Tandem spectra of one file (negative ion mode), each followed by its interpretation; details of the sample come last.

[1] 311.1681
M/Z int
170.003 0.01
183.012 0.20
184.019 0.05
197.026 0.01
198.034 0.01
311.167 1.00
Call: Ion C17H27O3S-, likely [M-H]- of C17H28O3S; structure open.

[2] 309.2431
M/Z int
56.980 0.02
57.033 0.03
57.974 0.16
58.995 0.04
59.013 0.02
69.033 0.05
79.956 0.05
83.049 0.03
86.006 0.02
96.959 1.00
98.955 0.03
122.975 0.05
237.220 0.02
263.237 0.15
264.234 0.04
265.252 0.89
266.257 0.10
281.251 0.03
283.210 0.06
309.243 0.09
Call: Ion formula probably C19H33O3-.

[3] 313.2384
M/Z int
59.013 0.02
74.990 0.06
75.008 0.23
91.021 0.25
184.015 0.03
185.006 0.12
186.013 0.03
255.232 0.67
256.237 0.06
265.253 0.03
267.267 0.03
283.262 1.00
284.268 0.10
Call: Ion formula probably C18H33O4-.

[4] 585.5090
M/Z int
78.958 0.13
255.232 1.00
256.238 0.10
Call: Ion formula probably C35H69O6-.
Peak assignments: 255.232 C16H31O2-

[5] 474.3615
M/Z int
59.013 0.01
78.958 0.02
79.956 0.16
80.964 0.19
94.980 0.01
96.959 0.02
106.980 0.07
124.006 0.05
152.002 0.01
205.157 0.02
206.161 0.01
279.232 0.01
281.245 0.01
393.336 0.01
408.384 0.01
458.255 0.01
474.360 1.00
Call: Tentatively N-tetracosanoyl-taurine, CCCCCCCCCCCCCCCCCCCCCCCC(=O)NCCS(=O)(=O)O or a related isomer (C26H53NO4S, [M-H]-). Class: Fatty Acyls.
Peak assignments: 59.013 C2H3O2- | 80.964 HO3S- | 96.959 HO4S- | 106.980 C2H3O3S- | 124.006 C2H6NO3S- | 205.157 C14H21O- | 474.360 precursor
Chance of each structure for C26H53NO4S [M-H]-: 0.63 N-tetracosanoyl-taurine, CCCCCCCCCCCCCCCCCCCCCCCC(=O)NCCS(=O)(=O)O | 0.37 something else

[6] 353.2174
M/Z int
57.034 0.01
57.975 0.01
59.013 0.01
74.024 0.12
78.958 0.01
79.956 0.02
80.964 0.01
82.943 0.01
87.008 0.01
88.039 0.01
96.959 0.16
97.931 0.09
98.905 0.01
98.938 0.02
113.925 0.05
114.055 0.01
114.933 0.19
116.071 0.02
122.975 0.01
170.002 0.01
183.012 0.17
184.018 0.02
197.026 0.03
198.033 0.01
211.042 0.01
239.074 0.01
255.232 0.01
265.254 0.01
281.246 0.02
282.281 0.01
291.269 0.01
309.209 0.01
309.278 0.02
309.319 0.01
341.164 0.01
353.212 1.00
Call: Low-mass fragments fit 116.071 C5H10NO2-, 114.055 C5H8NO2-, 88.039 C3H6NO2-, 74.024 C2H4NO2-.

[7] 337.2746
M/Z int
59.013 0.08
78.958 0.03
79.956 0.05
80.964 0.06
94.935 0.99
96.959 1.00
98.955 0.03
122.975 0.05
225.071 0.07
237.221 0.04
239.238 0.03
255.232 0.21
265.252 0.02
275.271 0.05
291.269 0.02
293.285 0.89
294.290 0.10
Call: Ion formula probably C21H37O3-.

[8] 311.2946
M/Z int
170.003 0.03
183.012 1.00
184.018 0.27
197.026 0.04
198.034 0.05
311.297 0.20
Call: Ion formula probably C20H39O2-.

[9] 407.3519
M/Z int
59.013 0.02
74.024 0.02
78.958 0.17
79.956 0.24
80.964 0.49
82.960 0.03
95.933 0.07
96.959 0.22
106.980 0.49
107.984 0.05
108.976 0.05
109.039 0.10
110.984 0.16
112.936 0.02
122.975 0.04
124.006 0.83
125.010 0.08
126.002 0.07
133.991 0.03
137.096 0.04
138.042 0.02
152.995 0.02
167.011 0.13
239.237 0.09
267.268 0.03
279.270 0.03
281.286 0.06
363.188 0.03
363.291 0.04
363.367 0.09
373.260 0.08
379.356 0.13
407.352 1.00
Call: Ion formula probably C26H47O3-. Much of the strong signal is not assigned to this ion.

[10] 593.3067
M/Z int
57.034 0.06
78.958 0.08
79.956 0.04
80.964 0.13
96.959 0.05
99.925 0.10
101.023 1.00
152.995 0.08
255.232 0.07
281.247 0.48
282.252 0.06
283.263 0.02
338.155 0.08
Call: Ion formula probably C28H50O11P-.
Peak assignments: 57.034 C3H5O- | 78.958 O3P- | 101.023 C4H5O3- | 152.995 C3H6O5P- | 281.247 C18H33O2-

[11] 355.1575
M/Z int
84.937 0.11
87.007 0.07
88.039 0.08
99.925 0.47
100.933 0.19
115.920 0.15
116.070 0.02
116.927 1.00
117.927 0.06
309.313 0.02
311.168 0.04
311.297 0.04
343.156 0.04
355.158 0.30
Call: Probably not a sample metabolite as such: iron adduct ion, FeC17H31O4-.

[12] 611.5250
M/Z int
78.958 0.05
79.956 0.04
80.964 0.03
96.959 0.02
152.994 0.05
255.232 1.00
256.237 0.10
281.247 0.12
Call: Ion C37H71O6-, likely [M-H]- of C37H72O6; structure open.
Peak assignments: 255.232 C16H31O2- | 281.247 C18H33O2-
Chance of each structure for C37H72O6 [M-H]-: 0.05 CCCCCCCCCCCCCCCC(=O)OC(CCCCCCCCC)CCCCCCCC(=O)OCC(O)CO | 0.05 CCCCCCCCCCCCCCCC(=O)OC(CCCCCCCCCCC)CCCCCC(=O)OCC(O)CO | 0.90 something else

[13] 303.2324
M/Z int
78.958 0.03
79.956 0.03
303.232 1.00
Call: Ion formula probably C20H31O2-.

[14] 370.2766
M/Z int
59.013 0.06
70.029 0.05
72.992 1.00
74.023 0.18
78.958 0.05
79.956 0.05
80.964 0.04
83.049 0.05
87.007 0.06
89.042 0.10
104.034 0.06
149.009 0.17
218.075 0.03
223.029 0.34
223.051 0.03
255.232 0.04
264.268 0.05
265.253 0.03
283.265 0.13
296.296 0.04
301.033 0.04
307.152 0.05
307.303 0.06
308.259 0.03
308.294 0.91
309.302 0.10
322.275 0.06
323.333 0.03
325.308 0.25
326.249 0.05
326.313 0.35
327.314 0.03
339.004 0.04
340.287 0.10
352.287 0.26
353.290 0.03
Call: Low-mass fragments fit 104.034 C3H6NO3-, 87.007 C3H3O3-, 59.013 C2H3O2-.

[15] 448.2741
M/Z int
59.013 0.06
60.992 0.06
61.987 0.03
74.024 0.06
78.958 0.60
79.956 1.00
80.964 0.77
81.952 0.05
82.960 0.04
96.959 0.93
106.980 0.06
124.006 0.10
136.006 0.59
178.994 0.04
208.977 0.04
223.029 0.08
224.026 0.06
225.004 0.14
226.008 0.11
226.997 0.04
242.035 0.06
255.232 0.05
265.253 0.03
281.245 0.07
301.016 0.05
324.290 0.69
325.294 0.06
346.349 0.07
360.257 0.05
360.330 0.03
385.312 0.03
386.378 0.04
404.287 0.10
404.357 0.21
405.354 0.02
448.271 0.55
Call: Ion formula probably C22H42NO6S-.
Peak assignments: 59.013 C2H3O2- | 60.992 CHO3- | 74.024 C2H4NO2- | 80.964 HO3S- | 96.959 HO4S- | 106.980 C2H3O3S- | 124.006 C2H6NO3S- | 136.006 C3H6NO3S- | 255.232 C16H31O2- | 281.245 C18H33O2- | 324.290 C20H38NO2- | 360.257 C19H38NO3S- (C3H4O3 lost) | 448.271 precursor

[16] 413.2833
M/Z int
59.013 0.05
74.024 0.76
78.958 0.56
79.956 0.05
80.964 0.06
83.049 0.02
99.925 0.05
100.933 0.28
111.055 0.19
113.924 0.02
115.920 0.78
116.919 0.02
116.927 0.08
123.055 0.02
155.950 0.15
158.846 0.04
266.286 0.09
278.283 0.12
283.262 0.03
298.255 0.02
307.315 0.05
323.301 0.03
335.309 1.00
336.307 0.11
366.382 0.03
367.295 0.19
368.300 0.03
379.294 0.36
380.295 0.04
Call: Mass differences fit H2S to 379.294. Low-mass fragments fit 111.055 C5H7N2O-, 74.024 C2H4NO2-, 59.013 C2H3O2-.

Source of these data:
Study organism: Rattus norvegicus
Acquired on: Thermo Q Exactive HF-X Orbitrap
Preparation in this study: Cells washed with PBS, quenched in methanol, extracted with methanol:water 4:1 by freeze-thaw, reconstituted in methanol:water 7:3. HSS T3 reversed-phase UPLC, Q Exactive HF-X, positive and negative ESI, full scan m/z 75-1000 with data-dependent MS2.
Sample metadata: method: negative ion mode, reversed phase HSS T3; material: Rat H9C2 cell line; chromatography: Reversed phase; ACQUITY UPLC HSS T3 (100 x 2.1mm,1.8um)
Project: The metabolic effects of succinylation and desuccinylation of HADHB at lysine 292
